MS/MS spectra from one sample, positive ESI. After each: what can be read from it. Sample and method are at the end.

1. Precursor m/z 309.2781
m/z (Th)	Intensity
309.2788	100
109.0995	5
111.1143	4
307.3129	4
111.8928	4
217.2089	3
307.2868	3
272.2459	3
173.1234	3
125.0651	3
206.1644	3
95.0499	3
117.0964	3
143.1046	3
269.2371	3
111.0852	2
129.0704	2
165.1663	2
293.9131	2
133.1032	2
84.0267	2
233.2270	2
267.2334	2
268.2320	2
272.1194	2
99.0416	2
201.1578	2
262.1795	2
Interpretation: Ion formula probably C20H37O2+. This scan alone may not settle the call. Retention 429 s.

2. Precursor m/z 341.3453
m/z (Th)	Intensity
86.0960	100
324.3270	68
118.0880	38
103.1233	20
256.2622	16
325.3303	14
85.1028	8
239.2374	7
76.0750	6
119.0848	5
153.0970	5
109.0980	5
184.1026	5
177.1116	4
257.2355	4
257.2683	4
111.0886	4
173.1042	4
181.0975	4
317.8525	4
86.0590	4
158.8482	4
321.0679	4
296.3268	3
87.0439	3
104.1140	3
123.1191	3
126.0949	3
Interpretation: By mass alone: 119.0848 C9H11+, 103.1233 C5H15N2+, 86.0960 C5H12N+, 76.0750 C3H10NO+. Possible markers: 86.0960 (leucine or isoleucine immonium). Retention 428 s.

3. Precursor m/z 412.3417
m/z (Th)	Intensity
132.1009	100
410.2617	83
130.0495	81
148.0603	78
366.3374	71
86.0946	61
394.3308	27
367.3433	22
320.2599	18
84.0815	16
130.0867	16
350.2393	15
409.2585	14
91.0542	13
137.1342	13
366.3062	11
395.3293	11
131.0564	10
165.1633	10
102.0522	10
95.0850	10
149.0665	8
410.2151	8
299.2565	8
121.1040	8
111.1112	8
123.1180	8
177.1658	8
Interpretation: Ion formula C24H46NO4+; adduct and structure open. Class: Carboxylic acids and derivatives. This scan alone may not settle the call. Retention 407 s.
Annotated peaks: 394.3308 C24H44NO3+; 366.3374 C23H44NO2+; 299.2565 C18H35O3+; 165.1633 C12H21+; 148.0603 C5H10NO4+; 132.1009 C6H14NO2+; 130.0867 C6H12NO2+; 130.0495 C5H8NO3+; 95.0850 C7H11+; 91.0542 C7H7+; 84.0815 C5H10N+

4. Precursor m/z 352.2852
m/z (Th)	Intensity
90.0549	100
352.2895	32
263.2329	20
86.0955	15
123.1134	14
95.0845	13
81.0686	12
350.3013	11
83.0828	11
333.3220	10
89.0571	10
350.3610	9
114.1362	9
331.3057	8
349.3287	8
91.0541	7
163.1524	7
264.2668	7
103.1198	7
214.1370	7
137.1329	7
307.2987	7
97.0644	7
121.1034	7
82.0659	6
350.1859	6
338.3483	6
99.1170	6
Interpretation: Likely the lipid FA 18:2 amide of alanine (C21H37NO3, [M+H]+). Retention 408 s.
Annotated peaks: 137.1329 C10H17+; 99.1170 C7H15+; 97.0644 C6H9O+; 95.0845 C7H11+; 91.0541 C7H7+; 90.0549 C3H8NO2+; 86.0955 C5H12N+; 82.0659 C5H8N+

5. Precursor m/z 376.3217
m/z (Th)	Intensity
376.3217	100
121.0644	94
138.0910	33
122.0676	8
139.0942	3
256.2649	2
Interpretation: [M+H]+ of C24H41NO2; probably N-[2-(4-hydroxyphenyl)ethyl]hexadecanamide, CCCCCCCCCCCCCCCC(=O)NCCc1ccc(O)cc1 or a near isomer. Class: Phenols. Retention 444 s.
Chance of each structure for C24H41NO2 [M+H]+: N-[2-(4-hydroxyphenyl)ethyl]hexadecanamide, CCCCCCCCCCCCCCCC(=O)NCCc1ccc(O)cc1: 0.48; not listed: 0.52
Annotated peaks: 376.3217 C24H42NO2+ precursor; 138.0910 C8H12NO+; 121.0644 C8H9O+

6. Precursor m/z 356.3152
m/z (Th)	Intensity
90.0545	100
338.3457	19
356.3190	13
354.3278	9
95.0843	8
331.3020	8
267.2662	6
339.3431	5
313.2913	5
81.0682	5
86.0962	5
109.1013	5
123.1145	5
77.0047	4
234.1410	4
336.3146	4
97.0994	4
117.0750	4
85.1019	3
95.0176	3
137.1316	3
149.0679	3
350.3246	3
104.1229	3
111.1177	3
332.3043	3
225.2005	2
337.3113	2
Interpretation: Tentatively N-Stearoyl alanine, CCCCCCCCCCCCCCCCCC(=O)NC(C)C(=O)O or a related isomer (C21H41NO3, [M+H]+). Class: Carboxylic acids and derivatives. Retention 458 s.
Chance of each structure for C21H41NO3 [M+H]+: N-Stearoyl alanine, CCCCCCCCCCCCCCCCCC(=O)NC(C)C(=O)O: 0.45; 2-[methyl(octadecanoyl)amino]acetic acid, CCCCCCCCCCCCCCCCCC(=O)N(C)CC(=O)O: 0.06; not listed: 0.49
Annotated peaks: 356.3190 C21H42NO3+ precursor; 109.1013 C8H13+; 90.0545 C3H8NO2+; 86.0962 C5H12N+

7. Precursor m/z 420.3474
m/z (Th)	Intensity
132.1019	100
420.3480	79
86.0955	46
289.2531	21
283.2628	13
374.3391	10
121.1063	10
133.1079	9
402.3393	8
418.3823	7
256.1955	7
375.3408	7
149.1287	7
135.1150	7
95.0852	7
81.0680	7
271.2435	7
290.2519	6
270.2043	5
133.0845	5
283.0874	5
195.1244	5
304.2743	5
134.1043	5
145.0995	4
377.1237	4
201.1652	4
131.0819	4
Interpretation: Likely formula C26H45NO3 ([M+H]+, ion C26H46NO3+). Retention 454 s.
Annotated peaks: 420.3480 C26H46NO3+ precursor; 289.2531 C20H33O+; 283.2628 C18H35O2+; 132.1019 C6H14NO2+; 95.0852 C7H11+; 86.0955 C5H12N+

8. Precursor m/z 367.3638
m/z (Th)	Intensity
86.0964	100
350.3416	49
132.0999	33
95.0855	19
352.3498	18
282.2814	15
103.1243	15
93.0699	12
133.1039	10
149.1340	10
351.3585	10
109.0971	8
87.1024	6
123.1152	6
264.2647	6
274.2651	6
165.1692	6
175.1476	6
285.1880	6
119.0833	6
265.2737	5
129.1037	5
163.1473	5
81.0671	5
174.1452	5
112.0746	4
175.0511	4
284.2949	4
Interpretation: By mass alone: 95.0855 C7H11+, 93.0699 C7H9+, 86.0964 C5H12N+. Possible markers: 86.0964 (leucine or isoleucine immonium). Retention 429 s.

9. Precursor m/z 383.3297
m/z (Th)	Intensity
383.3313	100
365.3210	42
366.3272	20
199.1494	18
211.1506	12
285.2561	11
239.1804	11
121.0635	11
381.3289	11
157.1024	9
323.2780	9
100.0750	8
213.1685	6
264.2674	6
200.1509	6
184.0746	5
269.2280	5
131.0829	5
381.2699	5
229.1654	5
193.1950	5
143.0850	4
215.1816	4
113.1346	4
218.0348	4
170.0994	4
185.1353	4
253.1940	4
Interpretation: Ion formula probably C27H43O+. This scan alone may not settle the call. Retention 427 s.

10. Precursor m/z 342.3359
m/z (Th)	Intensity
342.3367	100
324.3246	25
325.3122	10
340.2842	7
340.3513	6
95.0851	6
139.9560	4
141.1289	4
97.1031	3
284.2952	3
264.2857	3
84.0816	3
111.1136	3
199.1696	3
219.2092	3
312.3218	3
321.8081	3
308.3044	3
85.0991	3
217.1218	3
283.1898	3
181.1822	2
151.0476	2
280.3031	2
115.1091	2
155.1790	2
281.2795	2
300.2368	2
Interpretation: Likely formula C21H43NO2 ([M+H]+, ion C21H44NO2+). Retention 468 s.

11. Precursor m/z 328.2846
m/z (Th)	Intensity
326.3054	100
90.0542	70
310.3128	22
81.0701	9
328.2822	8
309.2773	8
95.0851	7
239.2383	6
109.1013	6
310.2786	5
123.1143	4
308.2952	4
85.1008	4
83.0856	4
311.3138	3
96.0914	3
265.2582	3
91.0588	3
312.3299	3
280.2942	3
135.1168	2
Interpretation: Ion formula C19H38NO3+; adduct and structure open. Some main peaks are unassigned, so the spectrum may be mixed. Retention 422 s.

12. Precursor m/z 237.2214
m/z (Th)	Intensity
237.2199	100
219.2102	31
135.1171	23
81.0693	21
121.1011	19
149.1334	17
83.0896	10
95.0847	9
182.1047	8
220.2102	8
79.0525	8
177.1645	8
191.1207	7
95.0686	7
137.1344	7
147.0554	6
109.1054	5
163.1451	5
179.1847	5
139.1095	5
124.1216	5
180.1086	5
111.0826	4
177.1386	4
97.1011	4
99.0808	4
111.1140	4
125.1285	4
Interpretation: Ion formula C16H29O+; adduct and structure open. Retention 386 s.

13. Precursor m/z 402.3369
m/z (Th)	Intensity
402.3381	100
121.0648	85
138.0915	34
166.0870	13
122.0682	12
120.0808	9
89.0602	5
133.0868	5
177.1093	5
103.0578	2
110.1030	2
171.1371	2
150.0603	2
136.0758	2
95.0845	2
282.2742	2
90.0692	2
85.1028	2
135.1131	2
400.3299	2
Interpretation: Likely formula C26H43NO2 ([M+H]+, ion C26H44NO2+). This scan alone may not settle the call. Retention 450 s.
Annotated peaks: 402.3381 C26H44NO2+ precursor; 166.0870 C9H12NO2+; 138.0915 C8H12NO+; 121.0648 C8H9O+; 120.0808 C8H10N+

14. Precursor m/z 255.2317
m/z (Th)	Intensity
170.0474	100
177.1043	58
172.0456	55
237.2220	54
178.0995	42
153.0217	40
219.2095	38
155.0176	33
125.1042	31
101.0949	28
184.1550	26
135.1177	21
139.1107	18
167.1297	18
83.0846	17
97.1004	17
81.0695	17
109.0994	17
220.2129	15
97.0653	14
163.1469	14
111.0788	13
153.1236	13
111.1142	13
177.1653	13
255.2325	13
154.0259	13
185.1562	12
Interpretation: Likely formula C16H30O2 ([M+H]+, ion C16H31O2+). Some main peaks are unassigned, so the spectrum may be mixed. Retention 385 s.

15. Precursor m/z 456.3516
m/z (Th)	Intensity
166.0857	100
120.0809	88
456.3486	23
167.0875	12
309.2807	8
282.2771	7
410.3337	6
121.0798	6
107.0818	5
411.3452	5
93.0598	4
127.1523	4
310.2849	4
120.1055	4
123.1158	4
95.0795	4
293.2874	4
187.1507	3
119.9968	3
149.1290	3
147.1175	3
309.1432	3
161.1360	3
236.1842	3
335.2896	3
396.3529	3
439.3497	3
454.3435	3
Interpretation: By mass alone: 120.0809 C8H10N+, 107.0818 C3H11N2O2+. Possible markers: 120.0809 (phenylalanine immonium). Ranked ion formulas (unconfirmed): C26H50NO3S+ (score 0.17, explains 39%). Retention 468 s.

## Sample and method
Organism or sample type: Homo sapiens
Acquired on: maXis impact HD
Run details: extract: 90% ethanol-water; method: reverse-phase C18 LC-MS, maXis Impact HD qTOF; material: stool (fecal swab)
Dataset: American Gut Phase 1 - Metabolomics
Keywords: human, stool, fecal, metabolome
Accession: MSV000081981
